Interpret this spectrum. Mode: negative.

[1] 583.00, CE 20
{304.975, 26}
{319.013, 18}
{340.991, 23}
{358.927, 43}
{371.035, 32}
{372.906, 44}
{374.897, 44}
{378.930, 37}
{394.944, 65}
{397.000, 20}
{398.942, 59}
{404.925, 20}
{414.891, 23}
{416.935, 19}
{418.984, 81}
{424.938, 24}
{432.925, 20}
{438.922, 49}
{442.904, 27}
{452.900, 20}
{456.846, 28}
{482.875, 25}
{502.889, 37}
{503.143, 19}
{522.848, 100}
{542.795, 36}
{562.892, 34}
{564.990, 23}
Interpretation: Reads as inorganic or metal-containing ion. Elutes at 4.8 min.

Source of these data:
Source: Mus musculus
Instrument: ABI Sciex 5500 QTrap
Genotype: wild type
Time: embryonic day 18.5
Method: precursor scan 283, negative mode, C18
Material: embryonic eye lens
Sample: sample source: Eye lens tissue; chromatography: Reversed phase; Thermo Accucore C18 (100 x 4.6mm, 2um)
Dataset: Deficiency in glutathione peroxidase 4 (GPX4) results in abnormal lens development and newborn cataract
Repository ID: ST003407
